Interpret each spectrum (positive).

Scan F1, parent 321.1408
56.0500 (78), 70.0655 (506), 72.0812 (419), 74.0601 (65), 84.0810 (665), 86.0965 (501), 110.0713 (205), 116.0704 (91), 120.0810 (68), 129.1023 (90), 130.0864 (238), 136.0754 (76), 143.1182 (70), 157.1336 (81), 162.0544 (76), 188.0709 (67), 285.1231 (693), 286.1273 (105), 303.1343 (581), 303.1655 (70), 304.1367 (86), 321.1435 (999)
By mass alone: 120.0810 C8H10N+, 116.0704 C5H10NO2+, 86.0965 C5H12N+, 84.0810 C5H10N+, 74.0601 C3H8NO+, 72.0812 C4H10N+, 70.0655 C4H8N+, 56.0500 C3H6N+. Elutes at 1.5 min.

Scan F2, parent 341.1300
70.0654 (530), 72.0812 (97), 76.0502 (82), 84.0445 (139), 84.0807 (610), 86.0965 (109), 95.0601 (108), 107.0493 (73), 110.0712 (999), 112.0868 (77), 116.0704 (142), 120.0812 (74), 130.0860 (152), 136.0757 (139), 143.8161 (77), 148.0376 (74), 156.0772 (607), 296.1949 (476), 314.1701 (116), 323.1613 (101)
By mass alone: 120.0812 C8H10N+, 116.0704 C5H10NO2+, 95.0601 C5H7N2+, 86.0965 C5H12N+, 84.0807 C5H10N+, 84.0445 C4H6NO+, 72.0812 C4H10N+, 70.0654 C4H8N+. Elutes at 1.4 min.

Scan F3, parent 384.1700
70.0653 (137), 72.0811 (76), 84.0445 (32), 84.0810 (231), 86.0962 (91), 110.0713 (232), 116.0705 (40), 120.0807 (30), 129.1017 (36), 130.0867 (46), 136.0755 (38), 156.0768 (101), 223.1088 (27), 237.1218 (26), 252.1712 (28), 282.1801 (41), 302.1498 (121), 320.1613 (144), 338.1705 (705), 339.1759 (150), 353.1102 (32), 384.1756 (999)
By mass alone: 130.0867 C6H12NO2+, 116.0705 C5H10NO2+, 86.0962 C5H12N+, 84.0810 C5H10N+, 72.0811 C4H10N+, 70.0653 C4H8N+. Elutes at 1.5 min.

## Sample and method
Sample origin: Mus musculus
Mass spectrometer: Q Exactive
Study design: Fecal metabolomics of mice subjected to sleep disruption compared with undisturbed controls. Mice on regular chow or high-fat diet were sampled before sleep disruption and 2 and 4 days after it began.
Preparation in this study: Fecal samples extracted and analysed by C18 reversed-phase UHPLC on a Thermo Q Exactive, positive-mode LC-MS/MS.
Treatment: sleep disruption
Material: feces
Strain: C57BL/6N
Time: before sleep disruption
Method: C18 RP UHPLC, Q Exactive, positive mode
Medium: regular chow diet
Latitude and longitude as deposited: 42.06 N, 87.67 W
Study: ONR MouseStudy
MassIVE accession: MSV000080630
